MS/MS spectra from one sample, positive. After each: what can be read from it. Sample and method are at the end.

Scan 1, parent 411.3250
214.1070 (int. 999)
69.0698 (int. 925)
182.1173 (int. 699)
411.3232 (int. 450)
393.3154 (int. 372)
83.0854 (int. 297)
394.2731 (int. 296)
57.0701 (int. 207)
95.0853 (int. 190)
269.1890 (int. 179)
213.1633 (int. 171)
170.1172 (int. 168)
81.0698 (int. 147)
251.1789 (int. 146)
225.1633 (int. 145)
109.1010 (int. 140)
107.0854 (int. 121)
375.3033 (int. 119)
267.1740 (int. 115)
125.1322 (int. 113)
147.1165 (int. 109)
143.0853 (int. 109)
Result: Mass differences fit H2O to 393.3154, 2 H2O to 375.3033. Composition C28H43O2+; not identified further. A better scan would help confirm this. (p = 0.92). Retention 470 s.

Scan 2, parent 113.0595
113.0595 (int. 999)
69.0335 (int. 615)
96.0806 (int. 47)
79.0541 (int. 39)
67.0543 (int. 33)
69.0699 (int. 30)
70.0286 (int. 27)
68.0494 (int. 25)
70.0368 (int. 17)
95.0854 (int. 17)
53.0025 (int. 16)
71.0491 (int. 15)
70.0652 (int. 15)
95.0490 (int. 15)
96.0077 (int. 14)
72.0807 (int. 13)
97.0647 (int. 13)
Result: [M+H-H2O]+ of C6H10O3; best candidate, uncertain: (Hydroxyethyl)methacrylate, C=C(C)C(=O)OCCO. (p = 0.67). Retention 460 s.
Structure candidates for C6H10O3 [M+H-H2O]+, most likely first: 0.67 (Hydroxyethyl)methacrylate, C=C(C)C(=O)OCCO; 0.33 not listed

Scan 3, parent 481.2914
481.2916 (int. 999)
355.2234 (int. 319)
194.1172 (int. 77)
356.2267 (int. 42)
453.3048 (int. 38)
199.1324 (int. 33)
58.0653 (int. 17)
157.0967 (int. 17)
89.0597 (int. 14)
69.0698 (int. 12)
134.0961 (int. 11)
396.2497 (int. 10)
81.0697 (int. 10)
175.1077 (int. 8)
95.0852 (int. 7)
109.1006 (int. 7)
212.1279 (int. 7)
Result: C28H42NaO5+; most likely C28H42O5 as [M+Na]+. No structure assigned. (p = 0.79). Retention 465 s.
Structure candidates for C28H42O5 [M+Na]+, most likely first: 0.30 Chaxine B, CC(C)C(C)C=CC(C)C1CCC2C(=CC(=O)OC3(C)CCC(O)CC3=O)C(=O)CCC21C; 0.05 CC(C)C(C)C=CC(C)C1CCC2C(=CC(=O)OC3CCC(C)(O)C(=O)C3)C(=O)CCC21C; 0.65 not listed

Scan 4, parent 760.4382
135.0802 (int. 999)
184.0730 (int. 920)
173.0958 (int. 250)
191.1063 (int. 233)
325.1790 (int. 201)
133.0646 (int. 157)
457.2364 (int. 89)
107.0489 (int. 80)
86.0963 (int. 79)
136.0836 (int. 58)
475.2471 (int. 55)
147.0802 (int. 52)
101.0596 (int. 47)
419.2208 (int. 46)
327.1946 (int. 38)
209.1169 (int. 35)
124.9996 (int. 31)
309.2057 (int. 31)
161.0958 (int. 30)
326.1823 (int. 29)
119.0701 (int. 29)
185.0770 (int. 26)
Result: By mass alone: 135.0802 C9H11O+, 107.0489 C7H7O+, 86.0963 C5H12N+. Formula: undetermined. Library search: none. Retention 472 s.

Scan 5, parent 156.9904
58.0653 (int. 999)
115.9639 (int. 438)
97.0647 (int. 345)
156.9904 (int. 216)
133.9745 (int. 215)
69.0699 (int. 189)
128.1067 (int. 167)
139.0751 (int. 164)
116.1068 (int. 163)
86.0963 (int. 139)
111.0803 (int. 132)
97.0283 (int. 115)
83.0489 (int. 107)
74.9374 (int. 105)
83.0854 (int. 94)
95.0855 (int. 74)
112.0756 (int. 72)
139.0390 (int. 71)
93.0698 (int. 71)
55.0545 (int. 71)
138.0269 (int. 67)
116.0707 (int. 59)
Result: Formula: undetermined. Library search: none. Retention 472 s.

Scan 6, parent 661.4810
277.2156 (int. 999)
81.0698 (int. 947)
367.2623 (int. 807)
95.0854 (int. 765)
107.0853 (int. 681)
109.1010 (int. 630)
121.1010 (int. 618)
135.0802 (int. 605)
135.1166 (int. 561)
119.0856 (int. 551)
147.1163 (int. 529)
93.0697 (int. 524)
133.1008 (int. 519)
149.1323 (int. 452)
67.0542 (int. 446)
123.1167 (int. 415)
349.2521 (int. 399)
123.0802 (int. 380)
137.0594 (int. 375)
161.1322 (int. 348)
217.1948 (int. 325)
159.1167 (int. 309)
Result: By mass alone: 135.1166 C10H15+, 135.0802 C9H11O+, 121.1010 C9H13+, 119.0856 C9H11+, 109.1010 C8H13+, 107.0853 C8H11+, 95.0854 C7H11+, 81.0698 C6H9+. Formula candidates: C43H65O5+, score 0.75. The first would be C43H64O5 as [M+H]+. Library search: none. Retention 468 s.

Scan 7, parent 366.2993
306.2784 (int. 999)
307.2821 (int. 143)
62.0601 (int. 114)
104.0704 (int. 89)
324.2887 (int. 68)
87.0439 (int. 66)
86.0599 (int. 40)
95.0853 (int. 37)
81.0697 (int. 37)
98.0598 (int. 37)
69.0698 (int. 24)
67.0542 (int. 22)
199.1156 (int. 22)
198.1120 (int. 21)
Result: Mass differences fit C2H4O2 to 306.2784. C22H40NO3+; most likely C22H39NO3 as [M+H]+. No structure assigned. (p = 0.84). Retention 469 s.
Structure candidates for C22H39NO3 [M+H]+, most likely first: 0.22 CCCCCC=CCC=CCCCCCCCC(=O)NCCOC(C)=O (in silico); 0.78 not listed

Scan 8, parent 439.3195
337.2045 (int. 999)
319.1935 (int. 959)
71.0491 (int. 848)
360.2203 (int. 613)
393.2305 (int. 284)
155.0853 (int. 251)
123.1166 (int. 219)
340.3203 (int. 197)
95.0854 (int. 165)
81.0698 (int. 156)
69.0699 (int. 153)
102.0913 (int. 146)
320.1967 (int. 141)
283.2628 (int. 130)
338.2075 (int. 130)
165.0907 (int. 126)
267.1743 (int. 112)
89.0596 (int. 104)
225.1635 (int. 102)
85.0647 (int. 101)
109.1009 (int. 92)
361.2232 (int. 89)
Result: Tentative composition C29H43O3+. A better scan would help confirm this. Much of the strong signal is not assigned to this ion. Retention 460 s.

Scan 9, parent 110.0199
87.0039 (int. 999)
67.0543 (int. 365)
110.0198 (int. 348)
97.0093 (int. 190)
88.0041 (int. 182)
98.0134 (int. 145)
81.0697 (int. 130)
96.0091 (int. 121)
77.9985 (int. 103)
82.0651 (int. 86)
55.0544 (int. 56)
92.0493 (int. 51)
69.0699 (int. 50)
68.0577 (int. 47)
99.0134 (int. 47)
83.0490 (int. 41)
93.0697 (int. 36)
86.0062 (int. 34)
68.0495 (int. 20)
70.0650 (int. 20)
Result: Reads as magnesium adduct ion (MgC2H4N3O+). A better scan would help confirm this. (p = 0.89). Retention 460 s.

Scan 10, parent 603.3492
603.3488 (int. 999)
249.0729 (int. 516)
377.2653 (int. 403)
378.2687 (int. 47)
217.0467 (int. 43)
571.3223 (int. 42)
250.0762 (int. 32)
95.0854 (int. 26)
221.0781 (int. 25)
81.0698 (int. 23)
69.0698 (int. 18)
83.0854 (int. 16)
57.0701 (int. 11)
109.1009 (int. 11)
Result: Tentative composition C32H52NaO9+. (p = 0.51). Retention 471 s.

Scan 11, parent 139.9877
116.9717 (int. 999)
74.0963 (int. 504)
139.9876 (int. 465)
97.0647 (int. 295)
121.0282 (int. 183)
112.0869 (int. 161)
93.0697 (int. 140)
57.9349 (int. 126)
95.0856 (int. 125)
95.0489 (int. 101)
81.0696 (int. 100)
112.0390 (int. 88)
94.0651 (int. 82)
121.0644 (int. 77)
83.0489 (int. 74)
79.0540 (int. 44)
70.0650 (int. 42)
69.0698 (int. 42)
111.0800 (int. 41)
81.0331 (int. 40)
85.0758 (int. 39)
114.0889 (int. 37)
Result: Formula: undetermined. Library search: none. Retention 462 s.

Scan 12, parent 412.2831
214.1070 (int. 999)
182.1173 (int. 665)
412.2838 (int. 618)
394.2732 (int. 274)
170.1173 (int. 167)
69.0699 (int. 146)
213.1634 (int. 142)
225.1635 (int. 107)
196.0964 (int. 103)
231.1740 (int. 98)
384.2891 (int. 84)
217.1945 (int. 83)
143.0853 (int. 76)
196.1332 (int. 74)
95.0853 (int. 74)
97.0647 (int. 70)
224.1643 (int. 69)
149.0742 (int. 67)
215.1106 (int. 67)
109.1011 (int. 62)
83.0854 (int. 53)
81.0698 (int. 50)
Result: Mass differences fit H2O to 394.2732. Composition C26H38NO3+; not identified further. (p = 0.99). Retention 467 s.

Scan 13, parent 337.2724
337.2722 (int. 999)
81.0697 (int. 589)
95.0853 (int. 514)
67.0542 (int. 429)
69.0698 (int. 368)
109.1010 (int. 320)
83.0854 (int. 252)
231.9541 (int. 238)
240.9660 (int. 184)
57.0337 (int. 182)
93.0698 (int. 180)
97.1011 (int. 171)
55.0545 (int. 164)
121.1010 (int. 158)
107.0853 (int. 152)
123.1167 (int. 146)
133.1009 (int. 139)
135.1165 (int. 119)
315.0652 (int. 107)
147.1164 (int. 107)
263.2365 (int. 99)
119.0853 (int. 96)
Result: Tentatively the lipid MG 18:2 (C21H38O4, [M+H-H2O]+). (p = 0.69). Retention 465 s.

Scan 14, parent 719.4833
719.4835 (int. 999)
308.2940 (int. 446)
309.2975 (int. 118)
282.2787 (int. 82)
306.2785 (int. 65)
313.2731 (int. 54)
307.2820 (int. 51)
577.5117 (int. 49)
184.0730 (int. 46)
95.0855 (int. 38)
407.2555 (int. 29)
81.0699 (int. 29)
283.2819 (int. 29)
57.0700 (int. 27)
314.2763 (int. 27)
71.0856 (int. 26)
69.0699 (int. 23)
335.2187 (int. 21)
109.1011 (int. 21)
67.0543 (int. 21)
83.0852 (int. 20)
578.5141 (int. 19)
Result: By mass alone: 95.0855 C7H11+, 81.0699 C6H9+, 71.0856 C5H11+, 69.0699 C5H9+, 57.0700 C4H9+. Formula: undetermined. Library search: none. Retention 467 s.

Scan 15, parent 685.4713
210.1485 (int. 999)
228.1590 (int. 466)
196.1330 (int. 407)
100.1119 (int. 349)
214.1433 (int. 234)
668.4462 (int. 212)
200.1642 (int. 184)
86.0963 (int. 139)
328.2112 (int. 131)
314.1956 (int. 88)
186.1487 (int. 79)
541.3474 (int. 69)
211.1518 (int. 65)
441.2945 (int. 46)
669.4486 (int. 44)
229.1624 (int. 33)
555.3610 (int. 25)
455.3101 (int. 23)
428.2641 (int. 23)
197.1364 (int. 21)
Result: Mass differences fit NH3 to 668.4462. C35H65N4O9+; most likely C35H61N3O9 as [M+NH4]+. No structure assigned. (p = 1.00). Retention 473 s.
Structure candidates for C35H61N3O9 [M+NH4]+, most likely first: 0.10 Enniatin A1, CCC(C)C1C(=O)OC(C(C)C)C(=O)N(C)C(C(C)CC)C(=O)OC(C(C)C)C(=O)N(C)C(C(C)C)C(=O)OC(C(C)C)C(=O)N1C; 0.03 CCC(C)C1C(=O)OC(C(C)C)C(=O)N(C)C(CC(C)C)C(=O)OC(C(C)C)C(=O)N(C)C(C(C)C)C(=O)OC(C(C)C)C(=O)N1C; 0.87 not listed

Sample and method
Organism or sample type: Alternaria
Instrument: Q Exactive
This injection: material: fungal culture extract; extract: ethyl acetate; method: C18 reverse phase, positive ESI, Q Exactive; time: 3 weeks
Dataset: Chemical and Genetic Fungal Diversity
